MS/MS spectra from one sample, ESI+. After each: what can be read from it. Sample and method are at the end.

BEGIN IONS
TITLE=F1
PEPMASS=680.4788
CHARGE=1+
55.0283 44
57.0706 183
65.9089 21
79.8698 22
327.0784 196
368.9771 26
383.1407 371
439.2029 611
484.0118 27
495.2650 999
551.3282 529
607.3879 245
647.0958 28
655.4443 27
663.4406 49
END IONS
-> Likely Tris(2,4-di-tert-butylphenyl)phosphate, CC(C)(C)c1ccc(OP(=O)(Oc2ccc(C(C)(C)C)cc2C(C)(C)C)Oc2ccc(C(C)(C)C)cc2C(C)(C)C)c(C(C)(C)C)c1 (C42H63O4P, [M+NH4]+). Confidence 0.82. Eluted at 6.1 min.
Candidates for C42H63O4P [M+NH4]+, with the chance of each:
0.82 Tris(2,4-di-tert-butylphenyl)phosphate, CC(C)(C)c1ccc(OP(=O)(Oc2ccc(C(C)(C)C)cc2C(C)(C)C)Oc2ccc(C(C)(C)C)cc2C(C)(C)C)c(C(C)(C)C)c1
0.18 something else
Peaks:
57.0706: C4H9+ from *C(C)(C)C
327.0784: C18H16O4P+
383.1407: C22H24O4P+
439.2029: C26H32O4P+
495.2650: C30H40O4P+
551.3282: C34H48O4P+

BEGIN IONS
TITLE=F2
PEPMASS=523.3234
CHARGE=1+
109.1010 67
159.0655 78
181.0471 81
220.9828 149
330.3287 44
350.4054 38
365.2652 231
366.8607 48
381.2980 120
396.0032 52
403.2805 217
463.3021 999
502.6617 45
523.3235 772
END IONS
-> Likely formula C27H48O8 ([M+Na]+, ion C27H48NaO8+). Confidence 0.98. Eluted at 6.1 min.
Candidates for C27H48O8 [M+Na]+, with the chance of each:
0.30 2,3-diacetyloxypropyl 12-acetyloxyoctadecanoate, CCCCCCC(CCCCCCCCCCC(=O)OCC(COC(C)=O)OC(C)=O)OC(C)=O
0.13 1,3-diacetyloxypropan-2-yl 12-acetyloxyoctadecanoate, CCCCCCC(CCCCCCCCCCC(=O)OC(COC(C)=O)COC(C)=O)OC(C)=O
0.10 CCCCCCCC(CCCCCCCCCC(=O)OCC(COC(C)=O)OC(C)=O)OC(C)=O
0.05 2,3-diacetyloxypropyl 10-acetyloxyoctadecanoate, CCCCCCCCC(CCCCCCCCC(=O)OCC(COC(C)=O)OC(C)=O)OC(C)=O
0.04 2,3-diacetyloxypropyl 3-acetyloxyoctadecanoate, CCCCCCCCCCCCCCCC(CC(=O)OCC(COC(C)=O)OC(C)=O)OC(C)=O
0.38 something else
Peaks:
109.1010: C8H13+
159.0655: C7H11O4+
181.0471: C7H10NaO4+
381.2980: C21H42NaO4+
463.3021: C25H44NaO6+
523.3235: C27H48NaO8+ (precursor)

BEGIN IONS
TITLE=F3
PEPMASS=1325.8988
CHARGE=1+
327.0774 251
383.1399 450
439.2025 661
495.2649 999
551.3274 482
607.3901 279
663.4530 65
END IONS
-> Tentatively Tris(2,4-di-tert-butylphenyl)phosphate, CC(C)(C)c1ccc(OP(=O)(Oc2ccc(C(C)(C)C)cc2C(C)(C)C)Oc2ccc(C(C)(C)C)cc2C(C)(C)C)c(C(C)(C)C)c1 (C42H63O4P, [2M+H]+). Another ion of the same compound would help confirm this. Confidence 0.55. Eluted at 6.2 min.
Peaks:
327.0774: C18H16O4P+
383.1399: C22H24O4P+

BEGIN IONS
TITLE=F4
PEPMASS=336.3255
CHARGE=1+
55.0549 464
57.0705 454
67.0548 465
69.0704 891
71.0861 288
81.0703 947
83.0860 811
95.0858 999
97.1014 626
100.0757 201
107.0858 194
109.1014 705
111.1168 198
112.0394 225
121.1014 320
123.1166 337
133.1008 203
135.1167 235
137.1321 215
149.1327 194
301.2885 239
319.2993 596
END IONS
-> Tentatively the lipid FA 22:2 amide (C22H41NO, [M+H]+). Confidence 0.61. Eluted at 6.2 min.
Peaks:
55.0549: C4H7+
57.0705: C4H9+
67.0548: C5H7+
69.0704: C5H9+
71.0861: C5H11+
81.0703: C6H9+
83.0860: C6H11+
95.0858: C7H11+
97.1014: C7H13+
100.0757: C5H10NO+
107.0858: C8H11+
109.1014: C8H13+
111.1168: C8H15+
121.1014: C9H13+
123.1166: C9H15+
133.1008: C10H13+
135.1167: C10H15+
137.1321: C10H17+
149.1327: C11H17+
301.2885: C22H37+
319.2993: C22H39O+

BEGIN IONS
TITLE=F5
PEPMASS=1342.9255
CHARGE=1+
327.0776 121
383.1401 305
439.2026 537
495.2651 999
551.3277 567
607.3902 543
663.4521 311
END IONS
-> Tentatively Tris(2,4-di-tert-butylphenyl)phosphate, CC(C)(C)c1ccc(OP(=O)(Oc2ccc(C(C)(C)C)cc2C(C)(C)C)Oc2ccc(C(C)(C)C)cc2C(C)(C)C)c(C(C)(C)C)c1 (C42H63O4P, [2M+NH4]+). Another ion of the same compound would help confirm this. Confidence 0.58. Eluted at 6.2 min.
Peaks:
327.0776: C18H16O4P+
383.1401: C22H24O4P+
439.2026: C26H32O4P+

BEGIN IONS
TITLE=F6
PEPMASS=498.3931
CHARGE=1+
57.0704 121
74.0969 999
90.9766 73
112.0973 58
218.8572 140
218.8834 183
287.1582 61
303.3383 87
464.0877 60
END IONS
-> Best ion formula, uncertain: C32H52NO3+. This scan alone may not settle the call. Confidence 0.79. Eluted at 6.2 min.
Peaks:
57.0704: C4H9+
74.0969: C4H12N+

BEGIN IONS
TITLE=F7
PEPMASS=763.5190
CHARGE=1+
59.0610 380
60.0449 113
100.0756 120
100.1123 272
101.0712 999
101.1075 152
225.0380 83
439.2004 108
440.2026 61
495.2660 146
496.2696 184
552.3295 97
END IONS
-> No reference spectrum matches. No confident formula. Low-mass fragments fit 101.1075 C5H13N2+, 101.0712 C4H9N2O+, 100.1123 C6H14N+, 100.0756 C5H10NO+. Eluted at 6.3 min.

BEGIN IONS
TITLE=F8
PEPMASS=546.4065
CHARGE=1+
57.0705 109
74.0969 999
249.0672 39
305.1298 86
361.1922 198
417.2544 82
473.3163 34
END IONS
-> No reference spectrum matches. Candidate ion formulas, none certain: C33H57NO3P+ (81% of fragment height). Low-mass fragments fit 74.0969 C4H12N+. Eluted at 6.3 min.

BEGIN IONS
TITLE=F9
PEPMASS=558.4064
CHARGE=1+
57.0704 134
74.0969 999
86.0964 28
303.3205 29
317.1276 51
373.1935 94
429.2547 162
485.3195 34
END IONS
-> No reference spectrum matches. Candidate ion formulas, none certain: C34H57NO3P+ (62% of fragment height). Low-mass fragments fit 74.0969 C4H12N+. Eluted at 6.3 min.

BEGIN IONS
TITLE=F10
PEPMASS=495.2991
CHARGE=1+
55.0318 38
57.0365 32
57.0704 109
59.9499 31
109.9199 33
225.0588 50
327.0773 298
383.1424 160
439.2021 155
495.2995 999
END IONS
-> Composition C29H45NaO3P+; not identified further. Another ion of the same compound would help confirm this. Eluted at 6.3 min.

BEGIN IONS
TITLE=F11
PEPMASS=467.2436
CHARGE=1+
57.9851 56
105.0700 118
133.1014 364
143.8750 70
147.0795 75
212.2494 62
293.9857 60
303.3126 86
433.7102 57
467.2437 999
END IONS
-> Best ion formula, uncertain: C29H31N4O2+. Confidence 0.69. Eluted at 6.4 min.
Peaks:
105.0700: C8H9+
133.1014: C10H13+
147.0795: C8H9N3+•
467.2437: C29H31N4O2+ (precursor)

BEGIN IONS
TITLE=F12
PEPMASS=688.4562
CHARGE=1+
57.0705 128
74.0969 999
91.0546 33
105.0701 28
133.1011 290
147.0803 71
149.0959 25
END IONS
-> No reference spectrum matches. Candidate ion formulas, none certain: C43H62NO6+ (87% of fragment height); C35H66N3O8S+ (87% of fragment height). Under C43H62NO6+: fragments: 147.0803 C10H11O+, 133.1011 C10H13+, 74.0969 C4H12N+, 57.0705 C4H9+. Eluted at 6.4 min.

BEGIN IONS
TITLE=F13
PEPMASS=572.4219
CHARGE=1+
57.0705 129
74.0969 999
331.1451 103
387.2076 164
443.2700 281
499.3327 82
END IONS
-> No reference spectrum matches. Candidate ion formulas, none certain: C35H59NO3P+ (88% of fragment height). Low-mass fragments fit 74.0969 C4H12N+. Eluted at 6.4 min.

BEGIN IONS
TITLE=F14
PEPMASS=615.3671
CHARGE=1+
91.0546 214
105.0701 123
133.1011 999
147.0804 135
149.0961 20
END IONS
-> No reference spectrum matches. Candidate ion formulas, none certain: C39H51O6+ (95% of fragment height). If right, neutral C39H50O6, [M+H]+. Under C39H51O6+: peaks explained: 147.0804 C10H11O+, 133.1011 C10H13+, 105.0701 C8H9+, 91.0546 C7H7+. Eluted at 6.4 min.

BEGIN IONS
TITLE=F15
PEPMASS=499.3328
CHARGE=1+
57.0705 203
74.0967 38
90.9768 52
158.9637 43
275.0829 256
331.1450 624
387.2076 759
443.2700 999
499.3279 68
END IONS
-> Best ion formula, uncertain: C31H48O3P+. Class: Benzene and substituted derivatives. Confidence 0.59. Eluted at 6.4 min.
Peaks:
57.0705: C4H9+
275.0829: C15H16O3P+
331.1450: C19H24O3P+
387.2076: C23H32O3P+
443.2700: C27H40O3P+
499.3279: C31H48O3P+ (precursor)

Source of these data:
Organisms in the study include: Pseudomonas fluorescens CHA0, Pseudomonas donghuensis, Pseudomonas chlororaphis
MS platform: Q Exactive HF
Preparation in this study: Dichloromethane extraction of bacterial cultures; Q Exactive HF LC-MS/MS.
Extract: dichloromethane
Data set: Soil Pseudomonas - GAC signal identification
